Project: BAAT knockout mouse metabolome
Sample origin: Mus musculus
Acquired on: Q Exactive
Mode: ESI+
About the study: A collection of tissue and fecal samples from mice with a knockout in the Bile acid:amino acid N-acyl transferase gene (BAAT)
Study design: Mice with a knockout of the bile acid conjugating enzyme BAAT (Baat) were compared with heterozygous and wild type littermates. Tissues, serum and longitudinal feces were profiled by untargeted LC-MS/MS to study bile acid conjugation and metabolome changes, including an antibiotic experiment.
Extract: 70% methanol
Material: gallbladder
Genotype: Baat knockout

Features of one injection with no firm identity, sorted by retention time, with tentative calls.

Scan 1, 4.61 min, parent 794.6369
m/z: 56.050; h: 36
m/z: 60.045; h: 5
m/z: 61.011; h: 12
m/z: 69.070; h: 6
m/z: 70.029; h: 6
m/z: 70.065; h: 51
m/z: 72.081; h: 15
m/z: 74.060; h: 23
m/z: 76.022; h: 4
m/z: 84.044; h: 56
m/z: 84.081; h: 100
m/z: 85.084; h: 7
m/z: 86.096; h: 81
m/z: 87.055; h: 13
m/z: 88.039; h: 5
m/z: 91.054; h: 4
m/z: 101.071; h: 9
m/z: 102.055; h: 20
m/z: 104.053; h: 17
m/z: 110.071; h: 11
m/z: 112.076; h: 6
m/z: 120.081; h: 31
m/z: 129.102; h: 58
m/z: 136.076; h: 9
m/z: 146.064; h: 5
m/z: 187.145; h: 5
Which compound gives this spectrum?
By mass alone: 136.076 C8H10NO+, 129.102 C6H13N2O+, 120.081 C8H10N+, 112.076 C6H10NO+, 110.071 C5H8N3+, 102.055 C4H8NO2+, 101.071 C4H9N2O+, 88.039 C3H6NO2+, 87.055 C3H7N2O+, 86.096 C5H12N+, 84.081 C5H10N+, 84.044 C4H6NO+, 74.060 C3H8NO+, 72.081 C4H10N+, 70.065 C4H8N+, 70.029 C3H4NO+, 69.070 C5H9+, 60.045 C2H6NO+, 56.050 C3H6N+. Commonly read as 120.081 (phenylalanine immonium), 86.096 (leucine or isoleucine immonium), 84.081 (lysine or pipecolate immonium), though other structures fit.

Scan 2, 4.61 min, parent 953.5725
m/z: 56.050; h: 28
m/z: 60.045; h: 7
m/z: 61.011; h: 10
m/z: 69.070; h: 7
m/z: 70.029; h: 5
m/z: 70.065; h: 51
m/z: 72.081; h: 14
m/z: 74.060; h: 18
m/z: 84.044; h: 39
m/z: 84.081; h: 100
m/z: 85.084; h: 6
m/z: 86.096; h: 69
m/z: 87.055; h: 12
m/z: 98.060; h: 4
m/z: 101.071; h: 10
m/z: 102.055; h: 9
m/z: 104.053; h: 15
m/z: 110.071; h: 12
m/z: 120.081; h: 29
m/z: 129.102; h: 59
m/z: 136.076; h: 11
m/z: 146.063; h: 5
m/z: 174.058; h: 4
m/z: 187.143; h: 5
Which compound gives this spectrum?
By mass alone: 136.076 C8H10NO+, 129.102 C6H13N2O+, 120.081 C8H10N+, 110.071 C5H8N3+, 102.055 C4H8NO2+, 101.071 C4H9N2O+, 87.055 C3H7N2O+, 86.096 C5H12N+, 84.081 C5H10N+, 84.044 C4H6NO+, 74.060 C3H8NO+, 72.081 C4H10N+, 70.065 C4H8N+, 70.029 C3H4NO+, 69.070 C5H9+, 60.045 C2H6NO+, 56.050 C3H6N+. Commonly read as 120.081 (phenylalanine immonium), 86.096 (leucine or isoleucine immonium), 84.081 (lysine or pipecolate immonium), though other structures fit.

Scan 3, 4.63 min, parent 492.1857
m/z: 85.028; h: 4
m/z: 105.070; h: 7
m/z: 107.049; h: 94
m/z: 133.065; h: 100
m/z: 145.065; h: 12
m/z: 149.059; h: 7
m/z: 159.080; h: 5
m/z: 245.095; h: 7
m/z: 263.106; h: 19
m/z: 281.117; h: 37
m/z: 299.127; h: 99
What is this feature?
Tentatively Enterolactone 3''-glucuronide, O=C1OCC(Cc2cccc(OC3OC(C(=O)O)C(O)C(O)C3O)c2)C1Cc1cccc(O)c1 or a related isomer (C24H26O10, [M+NH4]+). Likely class: Lignan glycosides. Estimated probability 0.52.
Annotated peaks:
85.028 C4H5O2+
105.070 C8H9+
107.049 C7H7O+
133.065 C9H9O+
145.065 C10H9O+
149.059 C9H9O2+
159.080 C11H11O+
245.095 C18H13O+
263.106 C18H15O2+
281.117 C18H17O3+
299.127 C18H19O4+
Possible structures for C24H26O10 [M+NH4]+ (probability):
Enterolactone 3''-glucuronide, O=C1OCC(Cc2cccc(OC3OC(C(=O)O)C(O)C(O)C3O)c2)C1Cc1cccc(O)c1, p=26%
Enterolactone 3'-glucuronide, O=C1OCC(Cc2cccc(O)c2)C1Cc1cccc(OC2OC(C(=O)O)C(O)C(O)C2O)c1, p=24%
other, p=50%

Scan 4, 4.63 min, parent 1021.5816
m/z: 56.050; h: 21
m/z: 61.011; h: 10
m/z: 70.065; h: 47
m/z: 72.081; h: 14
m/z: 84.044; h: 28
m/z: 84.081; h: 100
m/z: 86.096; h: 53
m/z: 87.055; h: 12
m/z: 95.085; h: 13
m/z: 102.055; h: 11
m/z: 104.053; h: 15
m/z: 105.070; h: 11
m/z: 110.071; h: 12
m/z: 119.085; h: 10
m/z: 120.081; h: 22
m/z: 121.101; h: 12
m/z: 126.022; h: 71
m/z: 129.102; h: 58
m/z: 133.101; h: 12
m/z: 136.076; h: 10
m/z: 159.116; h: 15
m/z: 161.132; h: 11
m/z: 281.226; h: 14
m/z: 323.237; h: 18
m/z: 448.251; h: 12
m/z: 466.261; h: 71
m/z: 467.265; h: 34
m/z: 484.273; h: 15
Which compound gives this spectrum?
By mass alone: 161.132 C12H17+, 159.116 C12H15+, 136.076 C8H10NO+, 133.101 C10H13+, 129.102 C6H13N2O+, 121.101 C9H13+, 120.081 C8H10N+, 119.085 C9H11+, 110.071 C5H8N3+, 105.070 C8H9+, 102.055 C4H8NO2+, 95.085 C7H11+, 87.055 C3H7N2O+, 86.096 C5H12N+, 84.081 C5H10N+, 84.044 C4H6NO+, 72.081 C4H10N+, 70.065 C4H8N+, 56.050 C3H6N+. Commonly read as 120.081 (phenylalanine immonium), 86.096 (leucine or isoleucine immonium), 84.081 (lysine or pipecolate immonium), though other structures fit.

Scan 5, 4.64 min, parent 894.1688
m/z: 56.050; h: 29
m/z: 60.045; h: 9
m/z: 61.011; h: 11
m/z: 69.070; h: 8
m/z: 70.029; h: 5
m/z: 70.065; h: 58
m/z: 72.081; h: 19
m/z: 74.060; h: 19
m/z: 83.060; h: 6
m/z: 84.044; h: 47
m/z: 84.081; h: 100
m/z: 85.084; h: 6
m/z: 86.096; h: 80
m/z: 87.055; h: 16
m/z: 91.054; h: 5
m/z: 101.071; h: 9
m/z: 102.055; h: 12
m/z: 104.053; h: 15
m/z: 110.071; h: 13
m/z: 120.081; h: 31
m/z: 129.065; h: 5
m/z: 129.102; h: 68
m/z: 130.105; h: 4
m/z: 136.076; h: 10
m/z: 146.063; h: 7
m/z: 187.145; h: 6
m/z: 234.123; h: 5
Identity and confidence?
By mass alone: 136.076 C8H10NO+, 129.102 C6H13N2O+, 120.081 C8H10N+, 110.071 C5H8N3+, 102.055 C4H8NO2+, 101.071 C4H9N2O+, 87.055 C3H7N2O+, 86.096 C5H12N+, 84.081 C5H10N+, 84.044 C4H6NO+, 83.060 C4H7N2+, 74.060 C3H8NO+, 72.081 C4H10N+, 70.065 C4H8N+, 69.070 C5H9+, 60.045 C2H6NO+, 56.050 C3H6N+. Commonly read as 120.081 (phenylalanine immonium), 86.096 (leucine or isoleucine immonium), 84.081 (lysine or pipecolate immonium), though other structures fit.

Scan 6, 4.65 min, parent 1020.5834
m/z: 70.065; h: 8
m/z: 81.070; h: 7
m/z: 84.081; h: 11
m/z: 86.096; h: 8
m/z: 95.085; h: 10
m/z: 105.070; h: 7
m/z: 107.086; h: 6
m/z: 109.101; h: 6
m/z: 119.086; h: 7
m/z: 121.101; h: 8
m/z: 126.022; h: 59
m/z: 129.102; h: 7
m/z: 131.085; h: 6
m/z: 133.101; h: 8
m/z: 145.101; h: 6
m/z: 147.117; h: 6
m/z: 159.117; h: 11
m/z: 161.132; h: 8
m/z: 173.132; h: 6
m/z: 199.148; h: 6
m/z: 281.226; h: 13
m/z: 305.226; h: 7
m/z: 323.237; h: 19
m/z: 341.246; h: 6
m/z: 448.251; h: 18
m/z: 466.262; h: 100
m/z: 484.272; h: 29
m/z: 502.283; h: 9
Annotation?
Best ion formula, uncertain: C50H90N3O14S2+. Another ion of the same compound would help confirm this. Estimated probability 0.69.
Annotated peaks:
70.065 C4H8N+
81.070 C6H9+
84.081 C5H10N+
86.096 C5H12N+
95.085 C7H11+
105.070 C8H9+
107.086 C8H11+
109.101 C8H13+
119.086 C9H11+
121.101 C9H13+
126.022 C2H8NO3S+
129.102 C6H13N2O+
131.085 C10H11+
133.101 C10H13+
145.101 C11H13+
147.117 C11H15+
159.117 C12H15+
161.132 C12H17+
173.132 C13H17+
199.148 C15H19+
281.226 C21H29+
466.262 C25H40NO5S+

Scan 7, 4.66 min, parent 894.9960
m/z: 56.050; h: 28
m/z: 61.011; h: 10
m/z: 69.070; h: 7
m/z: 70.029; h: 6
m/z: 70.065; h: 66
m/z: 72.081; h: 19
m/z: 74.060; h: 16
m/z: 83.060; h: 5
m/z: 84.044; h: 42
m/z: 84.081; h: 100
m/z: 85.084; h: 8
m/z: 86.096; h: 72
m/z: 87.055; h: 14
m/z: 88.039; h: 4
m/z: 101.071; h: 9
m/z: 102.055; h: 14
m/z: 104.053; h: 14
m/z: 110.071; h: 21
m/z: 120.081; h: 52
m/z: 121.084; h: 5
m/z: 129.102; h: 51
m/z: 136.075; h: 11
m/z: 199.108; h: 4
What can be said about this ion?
By mass alone: 136.075 C8H10NO+, 129.102 C6H13N2O+, 120.081 C8H10N+, 110.071 C5H8N3+, 102.055 C4H8NO2+, 101.071 C4H9N2O+, 87.055 C3H7N2O+, 86.096 C5H12N+, 84.081 C5H10N+, 84.044 C4H6NO+, 83.060 C4H7N2+, 74.060 C3H8NO+, 72.081 C4H10N+, 70.065 C4H8N+, 70.029 C3H4NO+, 69.070 C5H9+, 56.050 C3H6N+. Commonly read as 120.081 (phenylalanine immonium), 110.071 (histidine immonium), 86.096 (leucine or isoleucine immonium), though other structures fit.

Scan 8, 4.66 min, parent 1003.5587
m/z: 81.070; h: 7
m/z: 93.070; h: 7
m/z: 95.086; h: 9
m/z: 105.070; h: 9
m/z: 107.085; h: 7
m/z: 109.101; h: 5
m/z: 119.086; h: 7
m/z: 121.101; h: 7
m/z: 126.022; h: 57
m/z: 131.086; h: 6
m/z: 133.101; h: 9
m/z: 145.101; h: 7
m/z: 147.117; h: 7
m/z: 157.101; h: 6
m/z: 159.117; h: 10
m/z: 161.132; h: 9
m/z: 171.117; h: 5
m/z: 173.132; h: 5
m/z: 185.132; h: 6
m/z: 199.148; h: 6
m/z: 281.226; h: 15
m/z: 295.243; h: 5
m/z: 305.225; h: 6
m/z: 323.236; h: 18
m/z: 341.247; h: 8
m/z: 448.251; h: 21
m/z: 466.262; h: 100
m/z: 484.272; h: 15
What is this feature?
Best ion formula, uncertain: C50H87N2O14S2+. Likely class: Steroids and steroid derivatives. Estimated probability 0.89.
Annotated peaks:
81.070 C6H9+
93.070 C7H9+
95.086 C7H11+
105.070 C8H9+
107.085 C8H11+
109.101 C8H13+
119.086 C9H11+
121.101 C9H13+
126.022 C2H8NO3S+
131.086 C10H11+
133.101 C10H13+
145.101 C11H13+
147.117 C11H15+
157.101 C12H13+
159.117 C12H15+
161.132 C12H17+
171.117 C13H15+
173.132 C13H17+
185.132 C14H17+
199.148 C15H19+
281.226 C21H29+
295.243 C22H31+
341.247 C23H33O2+
448.251 C25H38NO4S+
466.262 C25H40NO5S+
Possible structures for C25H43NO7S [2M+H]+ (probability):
CC(CC(=O)NCCS(=O)(=O)O)C1CCC2C3C(O)C(O)C4CC(O)CCC4(C)C3CCC12C (in silico), p=17%
CC12CCC(O)CC1CC(O)C1C2CC(O)C2(C)C(CCCC(=O)NCCS(=O)(=O)O)CCC12, p=4%
other, p=79%

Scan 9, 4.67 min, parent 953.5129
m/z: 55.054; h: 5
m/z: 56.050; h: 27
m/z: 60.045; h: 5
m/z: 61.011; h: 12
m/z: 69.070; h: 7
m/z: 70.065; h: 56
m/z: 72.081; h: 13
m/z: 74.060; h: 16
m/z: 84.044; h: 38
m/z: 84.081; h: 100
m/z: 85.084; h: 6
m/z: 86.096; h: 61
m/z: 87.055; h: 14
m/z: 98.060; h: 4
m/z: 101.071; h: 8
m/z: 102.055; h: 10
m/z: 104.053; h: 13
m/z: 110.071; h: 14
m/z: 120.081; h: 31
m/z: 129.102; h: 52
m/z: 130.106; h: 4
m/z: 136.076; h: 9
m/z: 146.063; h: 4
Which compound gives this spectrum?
By mass alone: 136.076 C8H10NO+, 129.102 C6H13N2O+, 120.081 C8H10N+, 110.071 C5H8N3+, 102.055 C4H8NO2+, 101.071 C4H9N2O+, 87.055 C3H7N2O+, 86.096 C5H12N+, 84.081 C5H10N+, 84.044 C4H6NO+, 74.060 C3H8NO+, 72.081 C4H10N+, 70.065 C4H8N+, 69.070 C5H9+, 60.045 C2H6NO+, 56.050 C3H6N+. Commonly read as 120.081 (phenylalanine immonium), 86.096 (leucine or isoleucine immonium), 84.081 (lysine or pipecolate immonium), though other structures fit.

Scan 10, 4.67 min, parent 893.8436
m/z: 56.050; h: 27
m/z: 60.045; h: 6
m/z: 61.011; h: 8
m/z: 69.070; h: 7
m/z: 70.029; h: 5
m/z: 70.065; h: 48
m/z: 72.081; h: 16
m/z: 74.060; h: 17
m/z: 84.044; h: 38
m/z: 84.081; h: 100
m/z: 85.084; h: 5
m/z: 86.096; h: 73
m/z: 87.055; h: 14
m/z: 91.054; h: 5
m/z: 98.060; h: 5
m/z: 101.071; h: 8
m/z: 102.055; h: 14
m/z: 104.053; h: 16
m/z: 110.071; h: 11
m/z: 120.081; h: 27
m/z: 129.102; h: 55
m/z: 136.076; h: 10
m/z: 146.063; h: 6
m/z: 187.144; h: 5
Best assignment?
By mass alone: 136.076 C8H10NO+, 129.102 C6H13N2O+, 120.081 C8H10N+, 110.071 C5H8N3+, 102.055 C4H8NO2+, 101.071 C4H9N2O+, 91.054 C7H7+, 87.055 C3H7N2O+, 86.096 C5H12N+, 84.081 C5H10N+, 84.044 C4H6NO+, 74.060 C3H8NO+, 72.081 C4H10N+, 70.065 C4H8N+, 70.029 C3H4NO+, 69.070 C5H9+, 60.045 C2H6NO+, 56.050 C3H6N+. Commonly read as 120.081 (phenylalanine immonium), 86.096 (leucine or isoleucine immonium), 84.081 (lysine or pipecolate immonium), though other structures fit.

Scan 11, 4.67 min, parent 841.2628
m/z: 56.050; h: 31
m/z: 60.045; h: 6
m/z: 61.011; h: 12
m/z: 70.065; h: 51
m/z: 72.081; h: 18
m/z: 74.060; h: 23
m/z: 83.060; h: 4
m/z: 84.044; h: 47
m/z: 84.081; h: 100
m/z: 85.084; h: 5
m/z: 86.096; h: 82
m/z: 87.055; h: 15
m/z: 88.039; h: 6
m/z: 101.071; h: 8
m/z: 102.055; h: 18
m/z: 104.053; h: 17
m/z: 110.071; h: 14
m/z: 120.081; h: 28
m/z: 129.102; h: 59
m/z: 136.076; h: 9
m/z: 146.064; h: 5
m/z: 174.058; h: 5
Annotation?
By mass alone: 136.076 C8H10NO+, 129.102 C6H13N2O+, 120.081 C8H10N+, 110.071 C5H8N3+, 102.055 C4H8NO2+, 101.071 C4H9N2O+, 88.039 C3H6NO2+, 87.055 C3H7N2O+, 86.096 C5H12N+, 84.081 C5H10N+, 84.044 C4H6NO+, 74.060 C3H8NO+, 72.081 C4H10N+, 70.065 C4H8N+, 60.045 C2H6NO+, 56.050 C3H6N+. Commonly read as 120.081 (phenylalanine immonium), 86.096 (leucine or isoleucine immonium), 84.081 (lysine or pipecolate immonium), though other structures fit.

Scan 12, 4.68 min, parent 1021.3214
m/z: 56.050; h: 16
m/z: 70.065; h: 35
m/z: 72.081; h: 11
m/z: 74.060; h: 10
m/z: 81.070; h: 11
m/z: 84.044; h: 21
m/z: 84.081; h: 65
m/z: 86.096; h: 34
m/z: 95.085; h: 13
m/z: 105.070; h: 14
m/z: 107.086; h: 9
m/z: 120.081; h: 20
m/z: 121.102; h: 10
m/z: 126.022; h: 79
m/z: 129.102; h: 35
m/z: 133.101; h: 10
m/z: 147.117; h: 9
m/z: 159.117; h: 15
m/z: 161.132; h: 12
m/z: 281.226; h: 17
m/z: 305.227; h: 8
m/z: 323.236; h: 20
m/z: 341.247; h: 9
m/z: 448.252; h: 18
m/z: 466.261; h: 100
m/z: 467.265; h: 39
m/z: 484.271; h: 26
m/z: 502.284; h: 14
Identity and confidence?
By mass alone: 161.132 C12H17+, 159.117 C12H15+, 147.117 C11H15+, 133.101 C10H13+, 129.102 C6H13N2O+, 121.102 C9H13+, 120.081 C8H10N+, 107.086 C8H11+, 105.070 C8H9+, 95.085 C7H11+, 86.096 C5H12N+, 84.081 C5H10N+, 84.044 C4H6NO+, 81.070 C6H9+, 74.060 C3H8NO+, 72.081 C4H10N+, 70.065 C4H8N+, 56.050 C3H6N+. Commonly read as 120.081 (phenylalanine immonium), 86.096 (leucine or isoleucine immonium), 84.081 (lysine or pipecolate immonium), though other structures fit.

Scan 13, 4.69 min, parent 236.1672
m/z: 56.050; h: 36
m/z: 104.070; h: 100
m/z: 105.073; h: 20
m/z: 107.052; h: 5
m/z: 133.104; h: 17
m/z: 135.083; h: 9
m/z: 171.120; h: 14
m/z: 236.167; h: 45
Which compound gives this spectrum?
Formula candidates: C11H26NO2S+, score 0.68. The first would be C11H25NO2S as [M+H]+. If C11H26NO2S+: peaks explained: 171.120 C10H19S+, 135.083 C6H15OS+, 133.104 C7H17S+, 107.052 C4H11OS+, 104.070 C4H10NO2+, 56.050 C3H6N+.

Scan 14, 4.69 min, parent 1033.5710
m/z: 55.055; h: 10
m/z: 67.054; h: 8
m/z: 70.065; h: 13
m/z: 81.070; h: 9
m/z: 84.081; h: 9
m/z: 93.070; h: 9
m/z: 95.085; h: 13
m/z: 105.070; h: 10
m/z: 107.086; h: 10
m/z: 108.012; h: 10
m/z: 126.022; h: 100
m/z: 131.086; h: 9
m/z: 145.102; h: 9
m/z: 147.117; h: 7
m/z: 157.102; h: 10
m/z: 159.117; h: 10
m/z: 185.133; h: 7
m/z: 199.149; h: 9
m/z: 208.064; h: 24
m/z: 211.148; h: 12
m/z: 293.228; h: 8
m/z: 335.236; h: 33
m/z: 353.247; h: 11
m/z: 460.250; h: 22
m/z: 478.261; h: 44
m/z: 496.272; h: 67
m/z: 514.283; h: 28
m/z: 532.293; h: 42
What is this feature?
By mass alone: 159.117 C12H15+, 157.102 C12H13+, 147.117 C11H15+, 145.102 C11H13+, 131.086 C10H11+, 107.086 C8H11+, 105.070 C8H9+, 95.085 C7H11+, 93.070 C7H9+, 84.081 C5H10N+, 81.070 C6H9+, 70.065 C4H8N+, 67.054 C5H7+, 55.055 C4H7+.

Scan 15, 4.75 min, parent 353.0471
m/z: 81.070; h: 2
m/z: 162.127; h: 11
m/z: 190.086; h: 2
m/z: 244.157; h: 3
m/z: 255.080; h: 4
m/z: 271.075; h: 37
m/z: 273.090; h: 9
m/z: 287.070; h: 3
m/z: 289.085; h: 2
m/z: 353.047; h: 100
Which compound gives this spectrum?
Best ion formula, uncertain: C19H13O5S+. A better scan would help confirm this. Estimated probability 0.75.
Annotated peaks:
255.080 C19H11O+ loss of H2O4S
271.075 C19H11O2+ loss of H2O3S
273.090 C19H13O2+ loss of SO3
287.070 C19H11O3+ loss of H2O2S
289.085 C19H13O3+ loss of O2S
353.047 C19H13O5S+ (precursor)

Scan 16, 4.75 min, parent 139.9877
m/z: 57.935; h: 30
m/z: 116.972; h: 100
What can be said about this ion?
Likely inorganic or metal-containing ion. A better scan would help confirm this. Estimated probability 0.78.

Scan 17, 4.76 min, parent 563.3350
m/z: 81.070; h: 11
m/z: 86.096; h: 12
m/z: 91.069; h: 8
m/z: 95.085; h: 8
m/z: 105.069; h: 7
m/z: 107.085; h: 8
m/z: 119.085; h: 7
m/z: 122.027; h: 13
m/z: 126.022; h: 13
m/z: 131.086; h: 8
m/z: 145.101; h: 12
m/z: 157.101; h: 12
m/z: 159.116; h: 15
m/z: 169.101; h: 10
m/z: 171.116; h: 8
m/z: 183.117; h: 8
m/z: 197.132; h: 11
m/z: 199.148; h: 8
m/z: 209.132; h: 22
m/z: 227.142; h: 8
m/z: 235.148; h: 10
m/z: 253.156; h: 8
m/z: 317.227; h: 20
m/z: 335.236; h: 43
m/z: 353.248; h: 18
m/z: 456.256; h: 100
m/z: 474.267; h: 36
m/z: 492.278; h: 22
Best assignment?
Likely formula C27H47NO8S ([M+NH4]+, ion C27H51N2O8S+). A better scan would help confirm this. Estimated probability 0.75.
Annotated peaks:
81.070 C6H9+
86.096 C5H12N+
95.085 C7H11+
105.069 C8H9+
107.085 C8H11+
119.085 C9H11+
122.027 C3H8NO2S+
126.022 C2H8NO3S+
131.086 C10H11+
145.101 C11H13+
157.101 C12H13+
159.116 C12H15+
169.101 C13H13+
171.116 C13H15+
183.117 C14H15+
197.132 C15H17+
199.148 C15H19+
317.227 C16H33N2O2S+
474.267 C27H40NO4S+ loss of H11NO4
492.278 C27H42NO5S+ loss of H9NO3
Possible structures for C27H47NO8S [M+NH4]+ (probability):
CC(CCC(=O)NC(CO)CS(=O)(=O)O)C1CCC2C3C(O)CC4CC(O)CCC4(C)C3CC(O)C12C, p=32%
CC(CCC(=O)NCC(O)CS(=O)(=O)O)C1CCC2C3C(O)CC4CC(O)CCC4(C)C3CC(O)C12C (in silico), p=5%
other, p=63%

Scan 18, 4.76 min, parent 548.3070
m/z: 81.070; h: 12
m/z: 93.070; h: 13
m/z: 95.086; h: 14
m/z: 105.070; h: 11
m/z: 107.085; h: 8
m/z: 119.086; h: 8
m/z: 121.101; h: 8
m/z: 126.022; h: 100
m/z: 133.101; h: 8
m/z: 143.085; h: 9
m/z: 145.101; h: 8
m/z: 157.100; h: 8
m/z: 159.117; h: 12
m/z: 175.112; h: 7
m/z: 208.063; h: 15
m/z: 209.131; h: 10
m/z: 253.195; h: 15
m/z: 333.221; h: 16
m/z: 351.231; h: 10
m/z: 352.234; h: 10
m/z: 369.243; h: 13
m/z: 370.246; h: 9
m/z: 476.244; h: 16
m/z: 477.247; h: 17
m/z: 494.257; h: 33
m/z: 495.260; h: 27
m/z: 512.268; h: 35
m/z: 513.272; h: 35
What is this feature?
Likely formula C26H43NO8S ([M+NH4]+, ion C26H47N2O8S+). What was isolated is the M+1 isotope of that ion. Estimated probability 0.85.

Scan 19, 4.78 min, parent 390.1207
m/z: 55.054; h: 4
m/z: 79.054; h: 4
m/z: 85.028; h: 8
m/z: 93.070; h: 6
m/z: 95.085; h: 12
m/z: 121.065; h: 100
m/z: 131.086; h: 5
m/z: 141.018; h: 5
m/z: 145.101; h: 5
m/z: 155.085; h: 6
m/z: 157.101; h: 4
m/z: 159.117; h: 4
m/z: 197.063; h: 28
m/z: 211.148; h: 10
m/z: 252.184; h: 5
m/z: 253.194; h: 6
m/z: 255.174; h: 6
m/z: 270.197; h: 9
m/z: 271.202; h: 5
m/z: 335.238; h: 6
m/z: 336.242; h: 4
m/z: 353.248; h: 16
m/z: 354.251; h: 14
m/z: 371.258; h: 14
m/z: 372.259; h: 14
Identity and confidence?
By mass alone: 155.085 C12H11+, 145.101 C11H13+, 141.018 C6H5O4+, 131.086 C10H11+, 121.065 C8H9O+, 95.085 C7H11+, 93.070 C7H9+, 85.028 C4H5O2+. Formula candidates: C16H24NO8S+, score 0.18.
